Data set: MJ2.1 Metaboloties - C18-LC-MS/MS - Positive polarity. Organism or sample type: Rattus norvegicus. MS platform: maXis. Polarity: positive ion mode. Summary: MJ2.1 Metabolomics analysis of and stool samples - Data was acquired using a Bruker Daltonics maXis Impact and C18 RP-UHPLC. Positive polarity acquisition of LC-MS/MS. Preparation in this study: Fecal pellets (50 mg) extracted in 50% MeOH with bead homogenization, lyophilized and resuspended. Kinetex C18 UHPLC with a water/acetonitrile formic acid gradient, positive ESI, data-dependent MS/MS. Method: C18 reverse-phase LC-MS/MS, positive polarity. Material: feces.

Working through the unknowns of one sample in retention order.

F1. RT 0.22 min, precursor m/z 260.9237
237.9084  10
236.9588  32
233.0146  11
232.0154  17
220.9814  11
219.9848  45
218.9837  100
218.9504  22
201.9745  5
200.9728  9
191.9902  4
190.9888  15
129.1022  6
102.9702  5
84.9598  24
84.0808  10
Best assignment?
Reads as inorganic or metal-containing ion. (p = 0.80)

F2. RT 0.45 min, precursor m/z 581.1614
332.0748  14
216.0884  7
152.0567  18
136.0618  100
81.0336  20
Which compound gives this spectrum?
Tentatively Nc1nc2c(ncn2C2CC(OP(=O)(O)OCC3OC(n4cnc5c(N)ncnc54)CC3O)C(CO)O2)c(=O)[nH]1 or a related isomer (C20H25N10O9P, [M+H]+). Likely class: Purine nucleotides. (p = 0.52).
Structure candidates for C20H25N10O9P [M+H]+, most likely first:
- Nc1nc2c(ncn2C2CC(OP(=O)(O)OCC3OC(n4cnc5c(N)ncnc54)CC3O)C(CO)O2)c(=O)[nH]1 0.23
- Nc1nc2c(ncn2C2CC(O)C(COP(=O)(O)OC3CC(n4cnc5c(N)ncnc54)OC3CO)O2)c(=O)[nH]1 0.21
- Nc1nc2c(ncn2C2CC(O)C(COP(=O)(O)OCC3OC(n4cnc5c(N)ncnc54)CC3O)O2)c(=O)[nH]1 0.06
- other 0.50

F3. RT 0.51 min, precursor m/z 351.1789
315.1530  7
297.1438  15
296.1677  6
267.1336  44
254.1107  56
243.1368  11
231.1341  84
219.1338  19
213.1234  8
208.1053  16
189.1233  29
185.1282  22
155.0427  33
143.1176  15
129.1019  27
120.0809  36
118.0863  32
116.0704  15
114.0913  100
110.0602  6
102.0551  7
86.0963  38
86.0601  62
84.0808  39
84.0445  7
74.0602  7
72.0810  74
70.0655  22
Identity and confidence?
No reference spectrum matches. Formula: undetermined. Low-mass fragments fit 114.0913 C6H12NO+, 86.0963 C5H12N+, 86.0601 C4H8NO+, 84.0808 C5H10N+, 72.0810 C4H10N+. Possible markers: 86.0963 (leucine or isoleucine immonium), 84.0808 (lysine or pipecolate immonium).

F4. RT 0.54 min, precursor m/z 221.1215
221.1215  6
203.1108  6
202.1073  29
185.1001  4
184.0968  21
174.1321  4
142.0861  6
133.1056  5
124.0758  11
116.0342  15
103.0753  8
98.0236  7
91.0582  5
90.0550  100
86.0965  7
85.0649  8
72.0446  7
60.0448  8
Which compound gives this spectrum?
Likely pantothenic acid, CC(C)(CO)C(O)C(=O)NCCC(=O)O (C9H17NO5, [M+H]+). What was isolated is the M+1 isotope of that ion. (p = 0.79)

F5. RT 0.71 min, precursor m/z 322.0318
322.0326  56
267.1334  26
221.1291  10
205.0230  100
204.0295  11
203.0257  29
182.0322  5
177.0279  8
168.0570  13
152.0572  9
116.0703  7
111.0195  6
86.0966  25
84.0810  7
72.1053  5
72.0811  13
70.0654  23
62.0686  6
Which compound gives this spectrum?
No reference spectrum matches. Formula: undetermined. Low-mass fragments fit 116.0703 C5H10NO2+, 86.0966 C5H12N+, 84.0810 C5H10N+, 72.0811 C4H10N+, 70.0654 C4H8N+. Possible markers: 86.0966 (leucine or isoleucine immonium), 70.0654 (proline immonium).

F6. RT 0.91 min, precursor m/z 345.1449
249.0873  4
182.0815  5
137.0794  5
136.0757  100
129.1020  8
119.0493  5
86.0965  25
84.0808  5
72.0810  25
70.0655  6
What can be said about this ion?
[M+H]+ of C18H20N2O5; probably Tyr-Tyr, NC(Cc1ccc(O)cc1)C(=O)NC(Cc1ccc(O)cc1)C(=O)O or a near isomer. Likely class: Carboxylic acids and derivatives. (p = 0.90).
Structure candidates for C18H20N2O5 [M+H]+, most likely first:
- Tyr-Tyr, NC(Cc1ccc(O)cc1)C(=O)NC(Cc1ccc(O)cc1)C(=O)O 0.90
- other 0.10

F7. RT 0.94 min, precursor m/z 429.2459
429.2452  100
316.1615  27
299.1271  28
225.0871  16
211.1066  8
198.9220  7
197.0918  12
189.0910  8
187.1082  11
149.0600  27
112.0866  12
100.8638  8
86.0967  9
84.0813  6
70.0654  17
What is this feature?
Ion formula probably C18H33N6O6+. This scan alone may not settle the call. (p = 0.71)

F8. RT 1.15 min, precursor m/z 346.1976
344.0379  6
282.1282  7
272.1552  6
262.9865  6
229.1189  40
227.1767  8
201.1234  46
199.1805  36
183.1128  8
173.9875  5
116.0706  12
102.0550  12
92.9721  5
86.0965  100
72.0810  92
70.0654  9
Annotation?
Likely formula C15H27N3O6 ([M+H]+, ion C15H28N3O6+). (p = 0.95).
Structure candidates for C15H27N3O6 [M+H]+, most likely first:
- Val-Glu-Val, CC(C)C(N)C(=O)NC(CCC(=O)O)C(=O)NC(C(=O)O)C(C)C 0.28
- Glu-Val-Val, CC(C)C(NC(=O)C(NC(=O)C(N)CCC(=O)O)C(C)C)C(=O)O 0.10
- other 0.62

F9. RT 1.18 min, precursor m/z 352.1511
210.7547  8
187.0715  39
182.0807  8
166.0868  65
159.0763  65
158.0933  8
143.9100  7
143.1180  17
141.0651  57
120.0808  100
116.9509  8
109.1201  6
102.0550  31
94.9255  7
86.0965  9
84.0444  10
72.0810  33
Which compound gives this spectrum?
Tentatively Gly-Glu-Phe, NCC(=O)NC(CCC(=O)O)C(=O)NC(Cc1ccccc1)C(=O)O or a related isomer (C16H21N3O6, [M+H]+). Likely class: Carboxylic acids and derivatives. (p = 0.65).
Structure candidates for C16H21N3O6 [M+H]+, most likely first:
- Gly-Glu-Phe, NCC(=O)NC(CCC(=O)O)C(=O)NC(Cc1ccccc1)C(=O)O 0.65
- Glu-Gly-Phe, NC(CCC(=O)O)C(=O)NCC(=O)NC(Cc1ccccc1)C(=O)O 0.04
- other 0.31

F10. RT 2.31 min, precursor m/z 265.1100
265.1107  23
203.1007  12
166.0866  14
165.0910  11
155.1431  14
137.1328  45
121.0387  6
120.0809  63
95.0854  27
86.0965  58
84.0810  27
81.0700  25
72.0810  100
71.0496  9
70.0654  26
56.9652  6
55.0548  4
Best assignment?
Ion formula probably C14H18ClN2O+. Another ion of the same compound would help confirm this. (p = 0.62)

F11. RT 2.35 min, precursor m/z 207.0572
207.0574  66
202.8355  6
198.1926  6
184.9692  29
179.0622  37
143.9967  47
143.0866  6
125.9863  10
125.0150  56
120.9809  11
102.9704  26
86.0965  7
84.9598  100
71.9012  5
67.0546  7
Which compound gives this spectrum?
Composition C12H12ClO+; not identified further. Another ion of the same compound would help confirm this. Much of the strong signal is not assigned to this ion.

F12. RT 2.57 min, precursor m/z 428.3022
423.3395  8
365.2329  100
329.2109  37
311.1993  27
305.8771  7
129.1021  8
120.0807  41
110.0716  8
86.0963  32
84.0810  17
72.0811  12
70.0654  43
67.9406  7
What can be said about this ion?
Ion formula probably C23H42NO6+. (p = 0.64)

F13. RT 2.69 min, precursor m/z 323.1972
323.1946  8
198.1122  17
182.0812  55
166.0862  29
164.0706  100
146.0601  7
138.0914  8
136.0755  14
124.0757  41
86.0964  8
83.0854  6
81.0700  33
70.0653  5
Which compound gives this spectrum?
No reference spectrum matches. Candidate ion formulas, none certain: C17H27N2O4+ (score 0.40, explains 95%). Low-mass fragments fit 138.0914 C8H12NO+, 124.0757 C7H10NO+, 86.0964 C5H12N+, 83.0854 C6H11+, 81.0700 C6H9+.

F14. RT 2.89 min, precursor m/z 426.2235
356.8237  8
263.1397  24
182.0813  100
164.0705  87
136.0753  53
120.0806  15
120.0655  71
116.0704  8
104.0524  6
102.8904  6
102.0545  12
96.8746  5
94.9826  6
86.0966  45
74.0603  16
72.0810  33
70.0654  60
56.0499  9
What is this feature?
Ion formula probably C20H32N3O7+. Another ion of the same compound would help confirm this. (p = 0.73)

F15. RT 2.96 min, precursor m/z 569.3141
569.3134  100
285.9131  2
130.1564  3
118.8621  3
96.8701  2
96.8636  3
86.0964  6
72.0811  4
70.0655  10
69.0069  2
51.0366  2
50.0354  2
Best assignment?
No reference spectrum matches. Formula: undetermined. Low-mass fragments fit 86.0964 C5H12N+, 72.0811 C4H10N+, 70.0655 C4H8N+. Possible markers: 86.0964 (leucine or isoleucine immonium), 70.0655 (proline immonium).

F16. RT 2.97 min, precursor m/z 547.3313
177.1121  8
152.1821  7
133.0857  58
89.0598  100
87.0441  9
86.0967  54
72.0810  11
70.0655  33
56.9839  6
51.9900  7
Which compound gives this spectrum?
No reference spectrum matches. Formula: undetermined. Low-mass fragments fit 89.0598 C4H9O2+, 87.0441 C4H7O2+, 86.0967 C5H12N+, 72.0810 C4H10N+, 70.0655 C4H8N+. Possible markers: 89.0598 (polyethylene glycol unit), 86.0967 (leucine or isoleucine immonium), 70.0655 (proline immonium).

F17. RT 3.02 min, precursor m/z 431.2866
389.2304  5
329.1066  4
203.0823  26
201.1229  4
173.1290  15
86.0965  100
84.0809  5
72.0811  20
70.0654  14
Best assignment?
Likely formula C20H38N4O6 ([M+H]+, ion C20H39N4O6+). (p = 0.86)

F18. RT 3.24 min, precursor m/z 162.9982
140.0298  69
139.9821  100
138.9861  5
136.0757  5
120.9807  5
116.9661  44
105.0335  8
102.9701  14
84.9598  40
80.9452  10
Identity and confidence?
Reads as inorganic or metal-containing ion. (p = 0.80)

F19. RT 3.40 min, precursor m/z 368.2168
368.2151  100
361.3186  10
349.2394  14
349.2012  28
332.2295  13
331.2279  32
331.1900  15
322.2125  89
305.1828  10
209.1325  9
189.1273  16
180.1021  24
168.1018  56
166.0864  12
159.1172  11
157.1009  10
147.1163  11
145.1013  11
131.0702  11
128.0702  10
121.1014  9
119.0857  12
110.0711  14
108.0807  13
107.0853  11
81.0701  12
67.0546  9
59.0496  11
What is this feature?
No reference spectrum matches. Formula: undetermined. Precursor loses CH2O2 to 322.2125. Low-mass fragments fit 131.0702 C6H11O3+, 119.0857 C9H11+, 110.0711 C5H8N3+, 108.0807 C7H10N+, 81.0701 C6H9+. Possible markers: 110.0711 (histidine immonium).
